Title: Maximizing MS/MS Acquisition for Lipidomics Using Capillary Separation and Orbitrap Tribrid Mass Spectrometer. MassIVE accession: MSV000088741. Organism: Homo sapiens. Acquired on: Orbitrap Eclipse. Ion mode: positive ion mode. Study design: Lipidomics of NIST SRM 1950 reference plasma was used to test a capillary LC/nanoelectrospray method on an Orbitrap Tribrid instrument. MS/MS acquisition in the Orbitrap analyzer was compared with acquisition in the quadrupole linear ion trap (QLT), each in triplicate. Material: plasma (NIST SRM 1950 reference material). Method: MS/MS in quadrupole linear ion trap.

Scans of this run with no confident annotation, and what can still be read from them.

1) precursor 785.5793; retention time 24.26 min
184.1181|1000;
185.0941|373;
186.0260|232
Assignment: Ion formula probably C43H82N2O8P+. Some main peaks are unassigned, so the spectrum may be mixed.

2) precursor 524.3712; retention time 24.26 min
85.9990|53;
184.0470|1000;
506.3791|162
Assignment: Ion formula probably C26H55NO7P+. Some main peaks are unassigned, so the spectrum may be mixed.

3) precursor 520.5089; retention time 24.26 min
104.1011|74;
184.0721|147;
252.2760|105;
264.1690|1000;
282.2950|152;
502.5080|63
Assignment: Ion formula probably C34H66NO2+. A better scan would help confirm this. Some main peaks are unassigned, so the spectrum may be mixed.

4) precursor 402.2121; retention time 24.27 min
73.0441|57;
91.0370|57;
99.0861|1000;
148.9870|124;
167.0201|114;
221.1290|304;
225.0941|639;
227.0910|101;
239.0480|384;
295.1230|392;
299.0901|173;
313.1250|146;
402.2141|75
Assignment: Reads as siloxane background ion. A better scan would help confirm this.

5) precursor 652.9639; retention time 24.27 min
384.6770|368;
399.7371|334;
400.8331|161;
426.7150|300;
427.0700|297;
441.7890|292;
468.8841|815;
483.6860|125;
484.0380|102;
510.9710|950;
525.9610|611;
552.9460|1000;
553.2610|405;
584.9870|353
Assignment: Reads as inorganic or metal-containing ion.

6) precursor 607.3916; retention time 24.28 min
439.2401|203 = C27H36O3P+;
495.2630|1000 = C30H40O4P+;
551.4080|408
Assignment: C38H56O4P+; most likely C38H55O4P as [M+H]+. No structure assigned. A better scan would help confirm this.
Chance of each structure for C38H55O4P [M+H]+: CC(C)(C)c1ccc(OP(=O)(Oc2ccc(C(C)(C)C)cc2C(C)(C)C)Oc2ccc(C(C)(C)C)cc2C(C)(C)C)cc1 (in silico) (13%); (2-tert-butylphenyl) bis(2,4-ditert-butylphenyl) phosphate, CC(C)(C)c1ccc(OP(=O)(Oc2ccccc2C(C)(C)C)Oc2ccc(C(C)(C)C)cc2C(C)(C)C)c(C(C)(C)C)c1 (3%); other (84%)

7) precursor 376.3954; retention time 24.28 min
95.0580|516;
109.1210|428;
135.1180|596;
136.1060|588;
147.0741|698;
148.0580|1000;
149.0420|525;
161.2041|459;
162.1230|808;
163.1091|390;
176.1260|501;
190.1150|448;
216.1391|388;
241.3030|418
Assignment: Formula: undetermined. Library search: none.

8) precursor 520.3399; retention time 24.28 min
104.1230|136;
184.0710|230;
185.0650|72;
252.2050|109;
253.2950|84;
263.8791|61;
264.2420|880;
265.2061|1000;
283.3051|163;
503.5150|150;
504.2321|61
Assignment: Ion formula probably C26H51NO7P+. Some main peaks are unassigned, so the spectrum may be mixed.

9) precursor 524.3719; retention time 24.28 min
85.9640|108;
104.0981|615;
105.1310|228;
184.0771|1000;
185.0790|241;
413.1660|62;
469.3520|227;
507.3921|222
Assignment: Composition C26H55NO7P+; not identified further.

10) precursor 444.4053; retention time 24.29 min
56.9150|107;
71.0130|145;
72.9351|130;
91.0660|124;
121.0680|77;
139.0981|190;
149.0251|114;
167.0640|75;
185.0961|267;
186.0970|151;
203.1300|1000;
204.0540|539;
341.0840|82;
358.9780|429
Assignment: Ion formula probably C26H54NO4+.

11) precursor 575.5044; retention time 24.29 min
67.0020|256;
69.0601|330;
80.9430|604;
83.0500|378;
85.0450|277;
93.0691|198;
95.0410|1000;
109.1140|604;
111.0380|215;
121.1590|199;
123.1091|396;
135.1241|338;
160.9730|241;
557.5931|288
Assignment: Formula: undetermined. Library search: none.

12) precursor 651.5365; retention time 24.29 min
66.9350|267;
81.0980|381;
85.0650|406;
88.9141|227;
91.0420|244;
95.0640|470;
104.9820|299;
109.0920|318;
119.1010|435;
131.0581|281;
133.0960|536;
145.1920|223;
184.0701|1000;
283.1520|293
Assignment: Formula: undetermined. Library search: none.

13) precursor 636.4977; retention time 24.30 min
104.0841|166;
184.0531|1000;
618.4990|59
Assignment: Ion formula probably C34H71NO7P+. A better scan would help confirm this.

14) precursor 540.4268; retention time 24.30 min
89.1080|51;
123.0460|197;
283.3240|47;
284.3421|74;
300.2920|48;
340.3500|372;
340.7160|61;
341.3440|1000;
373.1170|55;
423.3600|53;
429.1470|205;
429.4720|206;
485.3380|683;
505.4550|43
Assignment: Ion formula probably C31H58NO6+. A better scan would help confirm this. Some main peaks are unassigned, so the spectrum may be mixed.

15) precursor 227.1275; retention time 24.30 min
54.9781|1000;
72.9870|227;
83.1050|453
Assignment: Composition C12H19O4+; not identified further. A better scan would help confirm this. Some main peaks are unassigned, so the spectrum may be mixed.

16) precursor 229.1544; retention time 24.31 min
56.9880|53;
69.0200|240;
83.0710|64;
93.0581|48;
95.0061|123;
100.1111|1000 = C6H14N+;
105.0300|66 = C2H5N2O3+;
108.0741|129;
109.0650|64 = C7H9O+;
114.1060|152;
115.1320|148;
145.1740|51;
150.9911|80;
173.0370|53
Assignment: Ion formula probably C11H21N2O3+.

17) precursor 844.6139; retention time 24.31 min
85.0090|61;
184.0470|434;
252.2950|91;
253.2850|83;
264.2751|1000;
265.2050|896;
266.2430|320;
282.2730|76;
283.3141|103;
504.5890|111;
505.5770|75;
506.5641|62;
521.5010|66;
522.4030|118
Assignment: Ion formula probably C46H86NO12+. This ion alone may not settle the call. Some main peaks are unassigned, so the spectrum may be mixed.

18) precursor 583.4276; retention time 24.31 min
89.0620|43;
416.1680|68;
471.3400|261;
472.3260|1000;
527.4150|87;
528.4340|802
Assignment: Ion formula probably C37H60O3P+. A better scan would help confirm this. Some main peaks are unassigned, so the spectrum may be mixed.

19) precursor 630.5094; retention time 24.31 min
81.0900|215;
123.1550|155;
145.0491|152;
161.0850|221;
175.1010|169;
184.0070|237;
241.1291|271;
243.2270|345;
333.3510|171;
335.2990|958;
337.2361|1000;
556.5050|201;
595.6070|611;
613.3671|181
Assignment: Ion formula probably C39H68NO5+.

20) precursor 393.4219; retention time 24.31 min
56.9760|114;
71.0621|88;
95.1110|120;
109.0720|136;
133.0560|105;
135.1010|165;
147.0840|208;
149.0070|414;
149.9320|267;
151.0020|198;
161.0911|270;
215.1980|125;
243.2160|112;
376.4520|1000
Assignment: Formula: undetermined. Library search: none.

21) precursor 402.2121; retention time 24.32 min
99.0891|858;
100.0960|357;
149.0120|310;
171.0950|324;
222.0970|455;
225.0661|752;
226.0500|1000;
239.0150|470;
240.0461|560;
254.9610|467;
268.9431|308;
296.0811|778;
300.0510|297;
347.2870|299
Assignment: Reads as siloxane background ion. A better scan would help confirm this.

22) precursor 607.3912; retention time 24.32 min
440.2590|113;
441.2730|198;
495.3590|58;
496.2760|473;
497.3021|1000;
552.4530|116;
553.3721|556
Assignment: Ion formula probably C38H56O4P+. A better scan would help confirm this. Some main peaks are unassigned, so the spectrum may be mixed.

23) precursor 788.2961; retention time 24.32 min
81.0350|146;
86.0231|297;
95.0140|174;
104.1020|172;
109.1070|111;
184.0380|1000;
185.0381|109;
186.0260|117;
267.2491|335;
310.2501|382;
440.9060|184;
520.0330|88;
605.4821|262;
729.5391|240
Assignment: Formula: undetermined. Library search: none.

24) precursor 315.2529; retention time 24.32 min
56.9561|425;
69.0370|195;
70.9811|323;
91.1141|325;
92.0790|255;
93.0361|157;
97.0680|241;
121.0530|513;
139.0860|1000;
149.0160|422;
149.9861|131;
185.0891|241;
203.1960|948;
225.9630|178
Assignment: Composition C18H35O4+; not identified further. A better scan would help confirm this. Some main peaks are unassigned, so the spectrum may be mixed.

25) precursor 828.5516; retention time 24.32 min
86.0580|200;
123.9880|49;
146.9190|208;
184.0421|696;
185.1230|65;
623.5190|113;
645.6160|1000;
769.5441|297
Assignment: Ion formula probably C46H80NNaO8P+. A better scan would help confirm this.

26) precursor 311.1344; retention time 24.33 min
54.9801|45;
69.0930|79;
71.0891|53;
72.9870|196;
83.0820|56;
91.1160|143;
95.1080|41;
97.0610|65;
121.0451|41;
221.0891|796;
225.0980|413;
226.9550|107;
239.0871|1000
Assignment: Reads as siloxane background ion. A better scan would help confirm this.

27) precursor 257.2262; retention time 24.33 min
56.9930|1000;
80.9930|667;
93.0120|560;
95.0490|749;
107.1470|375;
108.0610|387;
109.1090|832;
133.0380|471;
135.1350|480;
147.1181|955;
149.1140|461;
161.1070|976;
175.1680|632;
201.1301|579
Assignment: Composition C19H29+; not identified further. A better scan would help confirm this. Some main peaks are unassigned, so the spectrum may be mixed.

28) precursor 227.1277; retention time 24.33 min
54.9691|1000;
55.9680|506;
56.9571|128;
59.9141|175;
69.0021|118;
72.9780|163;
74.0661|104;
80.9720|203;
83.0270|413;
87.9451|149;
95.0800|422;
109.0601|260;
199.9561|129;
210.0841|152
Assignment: Composition C12H19O4+; not identified further. A better scan would help confirm this. Some main peaks are unassigned, so the spectrum may be mixed.

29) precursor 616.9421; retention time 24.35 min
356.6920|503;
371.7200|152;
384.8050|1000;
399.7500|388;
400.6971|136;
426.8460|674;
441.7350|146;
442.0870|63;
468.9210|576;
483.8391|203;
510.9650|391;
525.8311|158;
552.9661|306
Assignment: Reads as inorganic or metal-containing ion.
